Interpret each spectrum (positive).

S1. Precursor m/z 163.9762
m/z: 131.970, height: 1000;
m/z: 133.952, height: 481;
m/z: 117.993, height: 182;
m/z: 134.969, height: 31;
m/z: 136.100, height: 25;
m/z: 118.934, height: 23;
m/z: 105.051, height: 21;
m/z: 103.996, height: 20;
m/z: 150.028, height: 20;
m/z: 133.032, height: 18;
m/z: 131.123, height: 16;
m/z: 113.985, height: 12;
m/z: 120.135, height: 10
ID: Reads as inorganic or metal-containing ion. This scan alone may not settle the call. Confidence 0.76. RT = 17.4 min

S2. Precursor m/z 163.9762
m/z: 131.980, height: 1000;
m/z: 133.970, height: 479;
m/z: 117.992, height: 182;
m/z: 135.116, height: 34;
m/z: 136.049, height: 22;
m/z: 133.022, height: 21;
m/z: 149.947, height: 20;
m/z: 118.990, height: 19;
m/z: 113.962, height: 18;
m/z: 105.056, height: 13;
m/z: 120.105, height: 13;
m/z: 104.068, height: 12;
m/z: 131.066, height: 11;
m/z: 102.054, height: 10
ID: Probably not a sample metabolite as such: nickel adduct ion, NiC7H6O+. This scan alone may not settle the call. Confidence 0.69. RT = 17.5 min

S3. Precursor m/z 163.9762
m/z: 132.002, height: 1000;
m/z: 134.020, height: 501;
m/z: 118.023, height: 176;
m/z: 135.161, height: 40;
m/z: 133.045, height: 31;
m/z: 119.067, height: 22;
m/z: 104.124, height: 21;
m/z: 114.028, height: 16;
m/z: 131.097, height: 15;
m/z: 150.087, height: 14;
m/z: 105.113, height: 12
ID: Reads as inorganic or metal-containing ion. This scan alone may not settle the call. Confidence 0.74. RT = 17.5 min

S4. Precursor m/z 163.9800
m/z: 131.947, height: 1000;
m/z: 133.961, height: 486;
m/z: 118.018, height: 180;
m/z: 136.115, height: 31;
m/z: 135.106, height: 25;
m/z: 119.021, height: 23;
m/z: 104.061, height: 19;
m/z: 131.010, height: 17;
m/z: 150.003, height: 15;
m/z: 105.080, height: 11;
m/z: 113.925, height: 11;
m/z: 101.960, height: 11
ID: Reads as inorganic or metal-containing ion. Confidence 0.80. RT = 17.5 min

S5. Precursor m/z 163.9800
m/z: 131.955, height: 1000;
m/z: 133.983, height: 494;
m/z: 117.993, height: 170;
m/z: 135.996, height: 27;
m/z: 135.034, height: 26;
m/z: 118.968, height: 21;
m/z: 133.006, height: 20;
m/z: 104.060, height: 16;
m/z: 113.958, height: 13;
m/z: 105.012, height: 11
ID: Probably not a sample metabolite as such: iron adduct ion, FeC6H6NO+. This scan alone may not settle the call. Confidence 0.89. RT = 17.4 min

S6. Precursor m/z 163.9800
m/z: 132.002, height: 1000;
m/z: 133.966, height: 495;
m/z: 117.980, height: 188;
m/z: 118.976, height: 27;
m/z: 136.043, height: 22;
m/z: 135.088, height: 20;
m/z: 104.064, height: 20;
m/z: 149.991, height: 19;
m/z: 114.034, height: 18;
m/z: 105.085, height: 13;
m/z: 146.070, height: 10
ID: Reads as inorganic or metal-containing ion. This scan alone may not settle the call. Confidence 0.78. RT = 17.5 min

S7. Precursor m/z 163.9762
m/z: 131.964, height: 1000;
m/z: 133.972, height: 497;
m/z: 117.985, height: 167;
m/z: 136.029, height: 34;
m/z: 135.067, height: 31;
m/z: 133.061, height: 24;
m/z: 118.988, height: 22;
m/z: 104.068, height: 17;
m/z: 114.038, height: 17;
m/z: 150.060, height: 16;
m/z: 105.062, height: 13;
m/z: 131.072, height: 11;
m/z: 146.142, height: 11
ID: Probably not a sample metabolite as such: iron adduct ion, FeC3H8O4+. This scan alone may not settle the call. Confidence 0.83. RT = 17.5 min

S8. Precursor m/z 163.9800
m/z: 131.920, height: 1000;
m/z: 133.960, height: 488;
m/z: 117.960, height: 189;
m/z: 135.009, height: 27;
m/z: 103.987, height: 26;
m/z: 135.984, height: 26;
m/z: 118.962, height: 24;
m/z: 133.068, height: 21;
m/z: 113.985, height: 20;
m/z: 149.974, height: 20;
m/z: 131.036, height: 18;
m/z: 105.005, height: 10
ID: Reads as inorganic or metal-containing ion. Confidence 0.80. RT = 17.5 min

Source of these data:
Organism or sample type: Homo sapiens
Instrument: LTQ Orbitrap Velos (Thermo Scientific)
Material: maternal plasma
Title: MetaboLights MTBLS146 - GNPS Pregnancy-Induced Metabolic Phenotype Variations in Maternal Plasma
Keywords: Homo sapiens
Accession: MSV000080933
